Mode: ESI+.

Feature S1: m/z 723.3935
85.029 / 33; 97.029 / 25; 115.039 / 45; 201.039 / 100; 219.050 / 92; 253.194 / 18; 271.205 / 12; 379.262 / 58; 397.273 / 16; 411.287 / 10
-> Likely formula C38H58O13 ([M+H]+, ion C38H59O13+). RT 327 s.
Assigned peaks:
85.029 C4H5O2+
97.029 C5H5O2+
115.039 C5H7O3+
219.050 C8H11O7+
253.194 C19H25+
271.205 C19H27O+
379.262 C26H35O2+
397.273 C26H37O3+

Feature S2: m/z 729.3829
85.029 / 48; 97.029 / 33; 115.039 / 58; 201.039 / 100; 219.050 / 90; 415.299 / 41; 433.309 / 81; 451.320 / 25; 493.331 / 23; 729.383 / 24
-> Ion formula probably C40H57O12+. This ion alone may not settle the call. RT 320 s.
Assigned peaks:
85.029 C4H5O2+
97.029 C5H5O2+
115.039 C5H7O3+
219.050 C8H11O7+
415.299 C30H39O+
433.309 C30H41O2+
451.320 C30H43O3+
493.331 C32H45O4+
729.383 C40H57O12+ (precursor)

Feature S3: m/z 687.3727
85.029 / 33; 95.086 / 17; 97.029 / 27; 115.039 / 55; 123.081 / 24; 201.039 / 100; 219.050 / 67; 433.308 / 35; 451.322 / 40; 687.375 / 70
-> Ion formula probably C38H55O11+. RT 327 s.
Assigned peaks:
85.029 C4H5O2+
95.086 C7H11+
97.029 C5H5O2+
115.039 C5H7O3+
123.081 C8H11O+
219.050 C8H11O7+
451.322 C30H43O3+
687.375 C38H55O11+ (precursor)

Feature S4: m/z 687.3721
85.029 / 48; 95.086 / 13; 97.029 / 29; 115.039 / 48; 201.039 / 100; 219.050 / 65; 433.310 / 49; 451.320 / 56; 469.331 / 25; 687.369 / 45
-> Ion formula probably C38H55O11+. RT 334 s.
Assigned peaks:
85.029 C4H5O2+
95.086 C7H11+
97.029 C5H5O2+
115.039 C5H7O3+
219.050 C8H11O7+
433.310 C30H41O2+
451.320 C30H43O3+
469.331 C30H45O4+
687.369 C38H55O11+ (precursor)

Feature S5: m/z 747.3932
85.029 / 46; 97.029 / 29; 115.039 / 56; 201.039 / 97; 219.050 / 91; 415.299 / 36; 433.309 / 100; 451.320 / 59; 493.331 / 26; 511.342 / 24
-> Likely formula C40H58O13 ([M+H]+, ion C40H59O13+). RT 320 s.
Assigned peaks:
85.029 C4H5O2+
97.029 C5H5O2+
115.039 C5H7O3+
219.050 C8H11O7+
415.299 C30H39O+
433.309 C30H41O2+
451.320 C30H43O3+
493.331 C32H45O4+
511.342 C32H47O5+

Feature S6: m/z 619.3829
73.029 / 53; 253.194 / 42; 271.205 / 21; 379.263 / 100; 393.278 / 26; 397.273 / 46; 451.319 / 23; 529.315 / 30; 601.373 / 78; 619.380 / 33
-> [M+H]+ of C35H54O9; a weak lead is CC1CC2OC3(OC2C(C)(C)O)C1C1(C)CCC24CC25CCC(OC2OCC(O)C(O)C2O)C(C)(C)C5CC=C4C1(C)C3O or something close to it. RT 323 s.
Assigned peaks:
73.029 C3H5O2+
253.194 C19H25+
271.205 C19H27O+
379.263 C26H35O2+
393.278 C27H37O2+
397.273 C26H37O3+
451.319 C30H43O3+ (C5H12O6 lost)
529.315 C31H45O7+ (C4H10O2 lost)
601.373 C35H53O8+ (H2O lost)
619.380 C35H55O9+ (precursor)

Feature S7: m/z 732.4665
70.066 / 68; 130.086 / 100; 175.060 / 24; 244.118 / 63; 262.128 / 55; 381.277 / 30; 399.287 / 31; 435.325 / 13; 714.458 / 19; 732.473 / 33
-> Precursor loses H2O to 714.458. Candidate ion formulas, none certain: C34H71NO13P+ 0.66; C39H67NNaO10+ 0.22. Assuming C34H71NO13P+: fragment formulas: 714.458 C34H69NO12P+, 435.325 C23H48O5P+, 399.287 C19H44O6P+, 262.128 C11H20NO6+, 244.118 C11H18NO5+, 175.060 C7H11O5+, 130.086 C6H12NO2+, 70.066 C4H8N+. RT 327 s.

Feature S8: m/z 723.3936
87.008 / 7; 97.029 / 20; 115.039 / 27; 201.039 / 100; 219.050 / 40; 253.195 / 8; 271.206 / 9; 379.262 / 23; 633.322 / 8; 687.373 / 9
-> Likely formula C38H58O13 ([M+H]+, ion C38H59O13+). RT 322 s.
Assigned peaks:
87.008 C3H3O3+
97.029 C5H5O2+
115.039 C5H7O3+
219.050 C8H11O7+
253.195 C19H25+
271.206 C19H27O+
379.262 C26H35O2+
687.373 C38H55O11+ (2 H2O lost)

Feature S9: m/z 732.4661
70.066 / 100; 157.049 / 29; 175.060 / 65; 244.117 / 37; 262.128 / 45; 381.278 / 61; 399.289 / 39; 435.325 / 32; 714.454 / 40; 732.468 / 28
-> Precursor loses H2O to 714.454. Fragments with one fitting formula: 70.066 C4H8N+. Often a marker: 70.066 (proline immonium); isomers are possible. Candidate ion formulas, none certain: C41H66NO10+ 0.41; C34H71NO13P+ 0.34; C39H67NNaO10+ 0.24. RT 322 s.

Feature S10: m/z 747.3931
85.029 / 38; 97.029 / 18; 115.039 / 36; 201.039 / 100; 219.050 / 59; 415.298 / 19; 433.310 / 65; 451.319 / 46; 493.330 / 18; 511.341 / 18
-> Fragments with one fitting formula: 115.039 C5H7O3+, 97.029 C5H5O2+, 85.029 C4H5O2+. RT 322 s.

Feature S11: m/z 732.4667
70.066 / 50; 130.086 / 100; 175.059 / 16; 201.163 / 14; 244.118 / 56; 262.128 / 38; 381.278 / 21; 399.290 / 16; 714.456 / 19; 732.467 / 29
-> Precursor loses H2O to 714.456. Fragments with one fitting formula: 70.066 C4H8N+. Often a marker: 70.066 (proline immonium); isomers are possible. Candidate ion formulas, none certain: C39H67NNaO10+ 0.40. RT 328 s.

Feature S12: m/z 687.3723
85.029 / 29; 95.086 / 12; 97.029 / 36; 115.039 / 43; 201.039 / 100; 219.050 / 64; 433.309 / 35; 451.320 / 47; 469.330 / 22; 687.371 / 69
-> Ion formula probably C38H55O11+. RT 331 s.
Assigned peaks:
85.029 C4H5O2+
95.086 C7H11+
97.029 C5H5O2+
115.039 C5H7O3+
219.050 C8H11O7+
433.309 C30H41O2+
451.320 C30H43O3+
469.330 C30H45O4+
687.371 C38H55O11+ (precursor)

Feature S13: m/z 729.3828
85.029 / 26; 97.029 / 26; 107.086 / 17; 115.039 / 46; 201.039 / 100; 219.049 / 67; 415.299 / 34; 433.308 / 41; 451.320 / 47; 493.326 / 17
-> Ion formula probably C40H57O12+. This ion alone may not settle the call. RT 333 s.
Assigned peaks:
85.029 C4H5O2+
97.029 C5H5O2+
107.086 C8H11+
115.039 C5H7O3+
219.049 C8H11O7+
415.299 C30H39O+
433.308 C30H41O2+
451.320 C30H43O3+

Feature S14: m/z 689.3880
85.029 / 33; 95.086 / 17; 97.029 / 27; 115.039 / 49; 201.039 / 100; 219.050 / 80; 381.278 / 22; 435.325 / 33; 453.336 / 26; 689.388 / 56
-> Ion formula probably C38H57O11+. RT 328 s.
Assigned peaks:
85.029 C4H5O2+
95.086 C7H11+
97.029 C5H5O2+
115.039 C5H7O3+
219.050 C8H11O7+
381.278 C26H37O2+
435.325 C30H43O2+
453.336 C30H45O3+
689.388 C38H57O11+ (precursor)

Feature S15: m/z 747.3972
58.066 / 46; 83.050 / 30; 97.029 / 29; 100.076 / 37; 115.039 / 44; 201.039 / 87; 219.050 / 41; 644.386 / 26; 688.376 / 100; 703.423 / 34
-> Likely formula C40H58O13 ([M+H]+, ion C40H59O13+). Likely class: Steroids and steroid derivatives. RT 334 s.
Assigned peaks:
83.050 C5H7O+
97.029 C5H5O2+
115.039 C5H7O3+
219.050 C8H11O7+

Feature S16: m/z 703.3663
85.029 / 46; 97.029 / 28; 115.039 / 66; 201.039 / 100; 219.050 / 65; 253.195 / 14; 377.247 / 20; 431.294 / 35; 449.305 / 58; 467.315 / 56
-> Ion formula probably C36H56NaO12+. This ion alone may not settle the call. RT 332 s.
Assigned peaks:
85.029 C4H5O2+
97.029 C5H5O2+
115.039 C5H7O3+
219.050 C8H11O7+
253.195 C19H25+
431.294 C28H40NaO2+

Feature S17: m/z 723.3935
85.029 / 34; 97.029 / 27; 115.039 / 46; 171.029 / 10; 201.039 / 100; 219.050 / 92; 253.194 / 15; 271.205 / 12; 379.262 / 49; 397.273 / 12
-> Likely formula C38H58O13 ([M+H]+, ion C38H59O13+). RT 326 s.
Assigned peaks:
85.029 C4H5O2+
97.029 C5H5O2+
115.039 C5H7O3+
171.029 C7H7O5+
219.050 C8H11O7+
253.194 C19H25+
271.205 C19H27O+
379.262 C26H35O2+
397.273 C26H37O3+

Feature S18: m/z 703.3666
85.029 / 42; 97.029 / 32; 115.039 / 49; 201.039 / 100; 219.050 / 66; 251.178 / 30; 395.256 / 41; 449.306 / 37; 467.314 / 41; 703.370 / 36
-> Ion formula probably C36H56NaO12+. This ion alone may not settle the call. RT 325 s.
Assigned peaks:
85.029 C4H5O2+
97.029 C5H5O2+
115.039 C5H7O3+
219.050 C8H11O7+
449.306 C30H41O3+
703.370 C36H56NaO12+ (precursor)

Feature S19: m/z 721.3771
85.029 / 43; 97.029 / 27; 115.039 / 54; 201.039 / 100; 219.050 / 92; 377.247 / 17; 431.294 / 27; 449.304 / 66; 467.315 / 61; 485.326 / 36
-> Ion formula probably C38H57O13+. RT 331 s.
Assigned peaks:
85.029 C4H5O2+
97.029 C5H5O2+
115.039 C5H7O3+
219.050 C8H11O7+
377.247 C26H33O2+
431.294 C30H39O2+
449.304 C30H41O3+
467.315 C30H43O4+
485.326 C30H45O5+

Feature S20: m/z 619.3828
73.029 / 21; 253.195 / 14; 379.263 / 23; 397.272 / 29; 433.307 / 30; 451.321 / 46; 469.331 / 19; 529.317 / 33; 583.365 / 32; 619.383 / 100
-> [M+H]+ of C35H54O9; a weak lead is CC1CC2OC3(OC2C(C)(C)O)C1C1(C)CCC24CC25CCC(OC2OCC(O)C(O)C2O)C(C)(C)C5CC=C4C1(C)C3O or something close to it. RT 327 s.
Possible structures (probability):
0.15 CC1CC2OC3(OC2C(C)(C)O)C1C1(C)CCC24CC25CCC(OC2OCC(O)C(O)C2O)C(C)(C)C5CC=C4C1(C)C3O as [M+H]+
0.03 CC1CC2OC3(CC4(C)C5=CCC6C(C)(C)C(OC7OCC(O)C(O)C7O)CCC67CC57C(O)CC4(C)C13)OC2C(C)(C)O as [M+H]+
0.03 CC1CC(C(O)C(C)(C)O)OC2(O)C1C1(C)CCC34CC35CCC(OC3OCC(O)C(O)C3O)C(C)(C)C5CC=C4C1(C)C2O as [M+H-H2O]+
0.79 something else
Assigned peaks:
73.029 C3H5O2+
253.195 C19H25+
379.263 C26H35O2+
397.272 C26H37O3+
451.321 C30H43O3+ (C5H12O6 lost)
469.331 C30H45O4+ (C5H10O5 lost)
529.317 C31H45O7+ (C4H10O2 lost)
583.365 C35H51O7+ (2 H2O lost)
619.383 C35H55O9+ (precursor)

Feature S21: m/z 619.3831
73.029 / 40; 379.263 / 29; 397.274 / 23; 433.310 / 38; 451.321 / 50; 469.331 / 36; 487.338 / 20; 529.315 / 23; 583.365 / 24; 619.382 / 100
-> Likely formula C35H54O9 ([M+H]+, ion C35H55O9+). RT 326 s.
Assigned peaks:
73.029 C3H5O2+
379.263 C26H35O2+
397.274 C26H37O3+
451.321 C30H43O3+ (C5H12O6 lost)
469.331 C30H45O4+ (C5H10O5 lost)
529.315 C31H45O7+ (C4H10O2 lost)
583.365 C35H51O7+ (2 H2O lost)
619.382 C35H55O9+ (precursor)

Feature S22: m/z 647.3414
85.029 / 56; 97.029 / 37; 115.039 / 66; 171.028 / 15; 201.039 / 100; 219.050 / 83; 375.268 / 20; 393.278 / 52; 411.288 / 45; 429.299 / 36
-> Ion formula probably C35H51O11+. RT 318 s.
Assigned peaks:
85.029 C4H5O2+
97.029 C5H5O2+
115.039 C5H7O3+
171.028 C7H7O5+
219.050 C8H11O7+
375.268 C27H35O+
393.278 C27H37O2+
411.288 C27H39O3+
429.299 C27H41O4+

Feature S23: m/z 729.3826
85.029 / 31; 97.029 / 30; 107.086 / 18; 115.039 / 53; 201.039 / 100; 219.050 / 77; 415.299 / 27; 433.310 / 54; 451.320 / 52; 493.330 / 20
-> Ion formula probably C40H57O12+. This ion alone may not settle the call. RT 331 s.
Assigned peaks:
85.029 C4H5O2+
97.029 C5H5O2+
107.086 C8H11+
115.039 C5H7O3+
219.050 C8H11O7+
415.299 C30H39O+
433.310 C30H41O2+
451.320 C30H43O3+
493.330 C32H45O4+

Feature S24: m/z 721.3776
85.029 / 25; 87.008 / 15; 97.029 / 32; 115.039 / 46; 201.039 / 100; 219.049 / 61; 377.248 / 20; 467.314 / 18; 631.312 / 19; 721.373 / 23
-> Ion formula probably C38H57O13+. RT 325 s.
Assigned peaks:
85.029 C4H5O2+
87.008 C3H3O3+
97.029 C5H5O2+
115.039 C5H7O3+
219.049 C8H11O7+
377.248 C26H33O2+
467.314 C30H43O4+
631.312 C34H47O11+ (C4H10O2 lost)
721.373 C38H57O13+ (precursor)

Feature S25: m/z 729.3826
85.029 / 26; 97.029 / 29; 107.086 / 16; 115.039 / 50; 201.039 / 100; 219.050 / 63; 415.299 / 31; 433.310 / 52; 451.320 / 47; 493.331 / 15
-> Ion formula probably C40H57O12+. This ion alone may not settle the call. RT 330 s.
Assigned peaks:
85.029 C4H5O2+
97.029 C5H5O2+
107.086 C8H11+
115.039 C5H7O3+
219.050 C8H11O7+
415.299 C30H39O+
433.310 C30H41O2+
451.320 C30H43O3+
493.331 C32H45O4+

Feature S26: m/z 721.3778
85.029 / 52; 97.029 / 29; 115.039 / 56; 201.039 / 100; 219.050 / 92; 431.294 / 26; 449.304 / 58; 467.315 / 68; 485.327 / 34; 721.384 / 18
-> Ion formula probably C38H57O13+. RT 332 s.
Assigned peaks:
85.029 C4H5O2+
97.029 C5H5O2+
115.039 C5H7O3+
219.050 C8H11O7+
431.294 C30H39O2+
449.304 C30H41O3+
467.315 C30H43O4+
485.327 C30H45O5+
721.384 C38H57O13+ (precursor)

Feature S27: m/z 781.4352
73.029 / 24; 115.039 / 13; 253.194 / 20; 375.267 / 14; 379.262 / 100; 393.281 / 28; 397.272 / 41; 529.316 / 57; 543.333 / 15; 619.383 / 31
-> Ion formula probably C41H65O14+. RT 324 s.
Assigned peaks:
73.029 C3H5O2+
115.039 C5H7O3+
253.194 C19H25+
375.267 C27H35O+
379.262 C26H35O2+
393.281 C27H37O2+
529.316 C31H45O7+
543.333 C32H47O7+
619.383 C35H55O9+ (C6H10O5 lost)

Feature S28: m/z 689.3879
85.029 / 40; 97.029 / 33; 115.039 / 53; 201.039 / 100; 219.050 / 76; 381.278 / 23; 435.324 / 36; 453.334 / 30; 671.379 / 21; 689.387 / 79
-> Ion formula probably C38H57O11+. RT 329 s.
Assigned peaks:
85.029 C4H5O2+
97.029 C5H5O2+
115.039 C5H7O3+
219.050 C8H11O7+
381.278 C26H37O2+
435.324 C30H43O2+
453.334 C30H45O3+
671.379 C38H55O10+ (H2O lost)
689.387 C38H57O11+ (precursor)

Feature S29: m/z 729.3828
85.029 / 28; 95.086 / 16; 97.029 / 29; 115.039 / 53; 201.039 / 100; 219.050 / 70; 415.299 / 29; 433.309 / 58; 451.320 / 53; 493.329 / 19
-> Ion formula probably C40H57O12+. This ion alone may not settle the call. RT 332 s.
Assigned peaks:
85.029 C4H5O2+
95.086 C7H11+
97.029 C5H5O2+
115.039 C5H7O3+
219.050 C8H11O7+
415.299 C30H39O+
433.309 C30H41O2+
451.320 C30H43O3+
493.329 C32H45O4+

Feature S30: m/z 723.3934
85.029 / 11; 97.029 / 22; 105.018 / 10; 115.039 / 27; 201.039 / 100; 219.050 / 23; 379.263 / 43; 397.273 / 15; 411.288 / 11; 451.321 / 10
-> Likely formula C38H58O13 ([M+H]+, ion C38H59O13+). RT 324 s.
Assigned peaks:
85.029 C4H5O2+
97.029 C5H5O2+
105.018 C3H5O4+
115.039 C5H7O3+
219.050 C8H11O7+
379.263 C26H35O2+
397.273 C26H37O3+
411.288 C27H39O3+
451.321 C30H43O3+

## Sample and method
Species: Actaea racemosa
Instrument: Orbitrap Fusion
This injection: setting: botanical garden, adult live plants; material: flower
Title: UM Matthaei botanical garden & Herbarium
